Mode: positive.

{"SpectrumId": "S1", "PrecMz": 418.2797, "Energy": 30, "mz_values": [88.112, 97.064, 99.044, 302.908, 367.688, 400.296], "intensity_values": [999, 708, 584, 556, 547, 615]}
Best ion formula, uncertain: C21H40NO7+. This scan alone may not settle the call. Confidence 0.69. The spectrum may be mixed. tR 1.9 min.
Annotated peaks: m/z 99.044 C5H7O2+ | m/z 97.064 C6H9O+ | m/z 88.112 C5H14N+

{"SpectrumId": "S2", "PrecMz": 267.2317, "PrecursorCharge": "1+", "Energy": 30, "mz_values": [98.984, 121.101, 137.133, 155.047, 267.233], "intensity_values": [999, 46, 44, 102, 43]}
Ion formula C17H31O2+; adduct and structure open. This scan alone may not settle the call. Some main peaks are unassigned, so the spectrum may be mixed. The spectrum may be mixed. tR 1.9 min.

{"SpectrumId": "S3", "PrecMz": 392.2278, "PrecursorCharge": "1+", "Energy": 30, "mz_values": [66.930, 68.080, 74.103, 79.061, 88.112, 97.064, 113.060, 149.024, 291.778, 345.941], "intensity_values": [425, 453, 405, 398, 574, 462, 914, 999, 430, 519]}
Best ion formula, uncertain: C18H34NO8+. This scan alone may not settle the call. Confidence 0.79. tR 1.9 min.
Annotated peaks: m/z 149.024 C8H5O3+ | m/z 113.060 C6H9O2+ | m/z 97.064 C6H9O+ | m/z 88.112 C5H14N+

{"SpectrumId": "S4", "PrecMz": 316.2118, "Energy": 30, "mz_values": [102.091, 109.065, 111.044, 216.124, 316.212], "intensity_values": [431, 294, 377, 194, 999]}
Ion formula C16H30NO5+; adduct and structure open. This scan alone may not settle the call. Confidence 0.93. The spectrum may be mixed. tR 1.9 min.
Annotated peaks: m/z 316.212 C16H30NO5+ (precursor) | m/z 111.044 C6H7O2+ | m/z 109.065 C7H9O+ | m/z 102.091 C5H12NO+
Ranked candidates for C16H29NO5 [M+H]+: 15% COC(=O)CCC(=O)OCCN1C(C)(C)CC(O)CC1(C)C | 85% not listed

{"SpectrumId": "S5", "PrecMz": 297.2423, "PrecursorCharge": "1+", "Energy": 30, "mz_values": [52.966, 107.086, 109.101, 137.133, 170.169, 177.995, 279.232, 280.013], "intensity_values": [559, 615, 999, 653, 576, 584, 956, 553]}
A weak lead: FA 18:2;O, C18H32O3, [M+H]+. Confidence 0.69. The spectrum may be mixed. tR 1.9 min.
Annotated peaks: m/z 279.232 C18H31O2+ (loss of H2O) | m/z 137.133 C10H17+ | m/z 109.101 C8H13+ | m/z 107.086 C8H11+

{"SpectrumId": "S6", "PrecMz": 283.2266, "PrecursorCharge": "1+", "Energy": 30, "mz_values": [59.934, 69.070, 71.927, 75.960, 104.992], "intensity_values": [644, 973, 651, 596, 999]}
Best ion formula, uncertain: C17H31O3+. This scan alone may not settle the call. Some main peaks are unassigned, so the spectrum may be mixed. The spectrum may be mixed. tR 1.9 min.

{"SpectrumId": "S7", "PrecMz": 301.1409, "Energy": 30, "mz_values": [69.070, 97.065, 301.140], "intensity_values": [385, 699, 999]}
Likely formula C16H22O4 ([M+Na]+, ion C16H22NaO4+). This scan alone may not settle the call. Confidence 0.89. tR 1.9 min.
Annotated peaks: m/z 301.140 C16H22NaO4+ (precursor) | m/z 97.065 C6H9O+ | m/z 69.070 C5H9+
Ranked candidates for C16H22O4 [M+Na]+: 5% Diisobutyl phthalate, CC(C)COC(=O)c1ccccc1C(=O)OCC(C)C | 4% Dibutyl terephthalate, CCCCOC(=O)c1ccc(C(=O)OCCCC)cc1 | 4% CCCCCCOc1ccc(C(=O)CCC(=O)O)cc1 | 87% not listed

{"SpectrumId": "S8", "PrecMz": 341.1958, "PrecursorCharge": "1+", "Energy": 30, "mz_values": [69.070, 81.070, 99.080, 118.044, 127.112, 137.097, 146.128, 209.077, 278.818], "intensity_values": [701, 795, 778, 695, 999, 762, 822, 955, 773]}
Best ion formula, uncertain: C18H29O6+. This scan alone may not settle the call. Confidence 0.83. The spectrum may be mixed. tR 1.9 min.
Annotated peaks: m/z 137.097 C9H13O+ | m/z 127.112 C8H15O+ | m/z 99.080 C6H11O+ | m/z 81.070 C6H9+ | m/z 69.070 C5H9+

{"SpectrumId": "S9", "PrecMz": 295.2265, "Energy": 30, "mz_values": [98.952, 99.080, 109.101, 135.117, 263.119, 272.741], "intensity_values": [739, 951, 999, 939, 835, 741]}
Best ion formula, uncertain: C18H31O3+. Confidence 0.85. The spectrum may be mixed. tR 1.9 min.
Annotated peaks: m/z 135.117 C10H15+ | m/z 109.101 C8H13+ | m/z 99.080 C6H11O+
Ranked candidates for C18H30O3 [M+H]+: 20% juvenile hormone I, CCC(=CCCC(C)=CC(=O)OC)CCC1OC1(C)CC | 80% not listed

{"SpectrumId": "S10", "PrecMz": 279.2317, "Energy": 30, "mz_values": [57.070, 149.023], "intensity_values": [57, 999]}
Ion formula C18H31O2+; adduct and structure open. This scan alone may not settle the call. Some main peaks are unassigned, so the spectrum may be mixed. The spectrum may be mixed. tR 1.9 min.

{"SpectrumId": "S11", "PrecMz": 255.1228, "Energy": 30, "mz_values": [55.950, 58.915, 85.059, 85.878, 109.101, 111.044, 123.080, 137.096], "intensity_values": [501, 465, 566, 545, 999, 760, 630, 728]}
Best ion formula, uncertain: C13H19O5+. This scan alone may not settle the call. Confidence 0.89. The spectrum may be mixed. tR 1.9 min.
Annotated peaks: m/z 137.096 C9H13O+ | m/z 123.080 C8H11O+ | m/z 111.044 C6H7O2+ | m/z 109.101 C8H13+
Ranked candidates for C13H18O5 [M+H]+: 15% COCOC(=O)C1C(C)C=CC2COC(=O)C21C | 7% CCOC(=O)C12C(=O)OC3C(O)C(CC31)C2(C)C | 6% COC(=O)CC(=O)OC(C)(C)C1CC2C=CC1O2 | 6% COCOC(=O)C1(C)C(C)C=CC2COC(=O)C21 | 66% not listed

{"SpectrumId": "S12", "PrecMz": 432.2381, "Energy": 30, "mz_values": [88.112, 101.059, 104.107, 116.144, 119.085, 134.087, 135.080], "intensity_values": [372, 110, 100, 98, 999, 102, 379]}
Best ion formula, uncertain: C24H34NO6+. Confidence 0.52. The spectrum may be mixed. tR 1.9 min.
Annotated peaks: m/z 135.080 C9H11O+ | m/z 119.085 C9H11+ | m/z 104.107 C5H14NO+ | m/z 101.059 C5H9O2+ | m/z 88.112 C5H14N+

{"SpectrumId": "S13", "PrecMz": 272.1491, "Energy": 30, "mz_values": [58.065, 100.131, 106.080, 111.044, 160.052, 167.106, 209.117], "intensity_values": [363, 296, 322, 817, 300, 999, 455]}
Best ion formula, uncertain: C13H22NO5+. Confidence 0.64. tR 1.9 min.
Annotated peaks: m/z 209.117 C12H17O3+ (loss of CH5NO2) | m/z 167.106 C10H15O2+ | m/z 160.052 C10H8O2+• | m/z 111.044 C6H7O2+

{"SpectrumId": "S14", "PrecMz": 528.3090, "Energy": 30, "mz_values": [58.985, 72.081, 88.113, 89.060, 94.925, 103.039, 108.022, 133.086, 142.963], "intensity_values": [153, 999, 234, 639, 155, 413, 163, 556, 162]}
Low-mass fragments fit 103.039 C4H7O3+, 89.060 C4H9O2+, 72.081 C4H10N+. The spectrum may be mixed. tR 1.9 min.

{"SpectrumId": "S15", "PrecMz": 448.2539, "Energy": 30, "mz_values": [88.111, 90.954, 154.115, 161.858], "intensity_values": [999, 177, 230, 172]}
Ion formula C21H38NO9+; adduct and structure open. This scan alone may not settle the call. Confidence 0.96. The spectrum may be mixed. tR 1.9 min.
Annotated peaks: m/z 88.111 C5H14N+

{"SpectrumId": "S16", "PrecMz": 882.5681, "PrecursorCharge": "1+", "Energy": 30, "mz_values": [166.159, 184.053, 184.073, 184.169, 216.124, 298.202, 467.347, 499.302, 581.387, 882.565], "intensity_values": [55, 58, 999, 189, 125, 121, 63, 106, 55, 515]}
Low-mass fragments fit 166.159 C11H20N+. tR 1.9 min.

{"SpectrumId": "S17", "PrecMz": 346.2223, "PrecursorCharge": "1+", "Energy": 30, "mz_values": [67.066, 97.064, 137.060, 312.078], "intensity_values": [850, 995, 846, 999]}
Best ion formula, uncertain: C17H32NO6+. This scan alone may not settle the call. Some main peaks are unassigned, so the spectrum may be mixed. tR 1.9 min.

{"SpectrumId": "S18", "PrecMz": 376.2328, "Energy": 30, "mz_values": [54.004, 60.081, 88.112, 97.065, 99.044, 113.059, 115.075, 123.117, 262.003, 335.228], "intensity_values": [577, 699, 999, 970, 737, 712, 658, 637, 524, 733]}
Best ion formula, uncertain: C18H34NO7+. This scan alone may not settle the call. Confidence 0.69. tR 1.9 min.
Annotated peaks: m/z 123.117 C9H15+ | m/z 115.075 C6H11O2+ | m/z 113.059 C6H9O2+ | m/z 99.044 C5H7O2+ | m/z 97.065 C6H9O+ | m/z 88.112 C5H14N+ | m/z 60.081 C3H10N+

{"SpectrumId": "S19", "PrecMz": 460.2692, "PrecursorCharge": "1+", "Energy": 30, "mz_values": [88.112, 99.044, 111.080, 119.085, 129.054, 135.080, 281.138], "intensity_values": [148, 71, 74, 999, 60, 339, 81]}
Best ion formula, uncertain: C26H38NO6+. This scan alone may not settle the call. Confidence 0.80. tR 1.9 min.
Annotated peaks: m/z 281.138 C15H21O5+ | m/z 135.080 C9H11O+ | m/z 129.054 C6H9O3+ | m/z 119.085 C9H11+ | m/z 111.080 C7H11O+ | m/z 99.044 C5H7O2+

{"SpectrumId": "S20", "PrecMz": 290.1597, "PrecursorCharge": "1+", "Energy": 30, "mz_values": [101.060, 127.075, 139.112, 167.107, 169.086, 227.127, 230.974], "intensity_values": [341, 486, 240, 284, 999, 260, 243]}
Likely formula C13H20O6 ([M+NH4]+, ion C13H24NO6+). Confidence 0.84. tR 1.9 min.
Annotated peaks: m/z 227.127 C12H19O4+ (loss of CH5NO2) | m/z 169.086 C9H13O3+ | m/z 167.107 C10H15O2+ | m/z 139.112 C9H15O+ | m/z 127.075 C7H11O2+ | m/z 101.060 C5H9O2+

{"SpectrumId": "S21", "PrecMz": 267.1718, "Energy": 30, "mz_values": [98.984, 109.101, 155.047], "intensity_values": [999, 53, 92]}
Likely Tributyl phosphate, CCCCOP(=O)(OCCCC)OCCCC (C12H27O4P, [M+H]+). Likely class: Organic phosphoric acids and derivatives. Confidence 0.88. The spectrum may be mixed. tR 1.9 min.
Annotated peaks: m/z 155.047 C4H12O4P+ | m/z 109.101 C8H13+ | m/z 98.984 H4O4P+
Ranked candidates for C12H27O4P [M+H]+: 88% Tributyl phosphate, CCCCOP(=O)(OCCCC)OCCCC | 12% not listed

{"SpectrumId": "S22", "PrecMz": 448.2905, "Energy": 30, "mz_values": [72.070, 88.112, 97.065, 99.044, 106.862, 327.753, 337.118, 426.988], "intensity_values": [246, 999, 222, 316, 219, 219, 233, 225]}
Candidate ion formulas, none certain: C22H42NO8+ (46% of fragment height). Assuming C22H42NO8+: fragment formulas: 99.044 C5H7O2+, 97.065 C6H9O+. tR 1.9 min.

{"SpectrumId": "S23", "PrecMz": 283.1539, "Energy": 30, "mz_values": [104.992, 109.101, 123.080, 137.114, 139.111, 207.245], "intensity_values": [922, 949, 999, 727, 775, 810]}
Best ion formula, uncertain: C15H23O5+. Confidence 0.52. The spectrum may be mixed. tR 1.9 min.
Annotated peaks: m/z 139.111 C9H15O+ | m/z 123.080 C8H11O+ | m/z 109.101 C8H13+
Ranked candidates for C15H22O5 [M+H]+: 14% COC(=O)C(CCC1(C)C(=O)C=CCC1C)C(=O)OC | 86% not listed

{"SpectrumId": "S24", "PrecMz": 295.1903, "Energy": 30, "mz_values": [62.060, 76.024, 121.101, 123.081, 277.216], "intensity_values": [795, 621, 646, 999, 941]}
Best ion formula, uncertain: C17H27O4+. The spectrum may be mixed. tR 1.9 min.

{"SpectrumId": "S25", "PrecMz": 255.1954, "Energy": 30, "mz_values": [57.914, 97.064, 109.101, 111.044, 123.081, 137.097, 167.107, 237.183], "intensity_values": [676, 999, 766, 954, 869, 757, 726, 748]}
Likely formula C15H26O3 ([M+H]+, ion C15H27O3+). Confidence 0.77. The spectrum may be mixed. tR 1.9 min.
Annotated peaks: m/z 167.107 C10H15O2+ (loss of C5H12O) | m/z 123.081 C8H11O+ | m/z 111.044 C6H7O2+ | m/z 109.101 C8H13+ | m/z 97.064 C6H9O+

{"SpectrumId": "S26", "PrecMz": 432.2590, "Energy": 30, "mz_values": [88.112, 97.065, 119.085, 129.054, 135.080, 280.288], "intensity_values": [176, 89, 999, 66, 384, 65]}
Candidate ion formulas, none certain: C21H38NO8+ (91% of fragment height). Assuming C21H38NO8+: fragments: 135.080 C9H11O+, 129.054 C6H9O3+, 119.085 C9H11+, 97.065 C6H9O+. The spectrum may be mixed. tR 1.9 min.

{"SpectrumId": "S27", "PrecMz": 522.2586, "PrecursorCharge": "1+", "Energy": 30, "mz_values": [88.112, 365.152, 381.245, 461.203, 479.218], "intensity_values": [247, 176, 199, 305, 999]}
Ion formula C25H42NNaO7P+; adduct and structure open. This scan alone may not settle the call. The spectrum may be mixed. tR 1.9 min.

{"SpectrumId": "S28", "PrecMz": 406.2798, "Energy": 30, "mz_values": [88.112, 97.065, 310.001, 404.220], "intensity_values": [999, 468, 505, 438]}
Best ion formula, uncertain: C20H40NO7+. Confidence 0.52. The spectrum may be mixed. tR 1.9 min.
Annotated peaks: m/z 97.065 C6H9O+ | m/z 88.112 C5H14N+

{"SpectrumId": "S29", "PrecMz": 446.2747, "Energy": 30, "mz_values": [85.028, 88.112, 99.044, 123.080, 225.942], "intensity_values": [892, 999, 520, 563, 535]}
Best ion formula, uncertain: C22H40NO8+. Confidence 0.51. The spectrum may be mixed. tR 1.9 min.
Annotated peaks: m/z 123.080 C8H11O+ | m/z 99.044 C5H7O2+ | m/z 88.112 C5H14N+ | m/z 85.028 C4H5O2+

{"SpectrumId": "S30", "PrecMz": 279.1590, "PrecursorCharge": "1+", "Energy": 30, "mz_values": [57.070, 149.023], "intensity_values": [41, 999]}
[M+H]+ of C16H22O4; a weak lead is Dibutyl phthalate, CCCCOC(=O)c1ccccc1C(=O)OCCCC or something close to it. Likely class: Benzene and substituted derivatives. Confidence 0.64. tR 1.9 min.
Annotated peaks: m/z 149.023 C8H5O3+ | m/z 57.070 C4H9+
Ranked candidates for C16H22O4 [M+H]+: 43% Dibutyl phthalate, CCCCOC(=O)c1ccccc1C(=O)OCCCC | 11% Diisobutyl phthalate, CC(C)COC(=O)c1ccccc1C(=O)OCC(C)C | 7% Octyl hydrogen phthalate, CCCCCCCCOC(=O)c1ccccc1C(=O)O | 3% MEHP, CCCCC(CC)COC(=O)c1ccccc1C(=O)O | 36% not listed

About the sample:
Organism or sample type: Caenorhabditis elegans
Instrument: Thermo Orbitrap ID-X Tribrid
Time: day 1 adult
Material: whole worms (day 1 adults)
Medium: NGM plates with OP50, 51 mM NaCl
Method: positive mode lipidomics, C18
Genotype: wild type
Sample metadata: sample source: C.Elegans tissue
Project: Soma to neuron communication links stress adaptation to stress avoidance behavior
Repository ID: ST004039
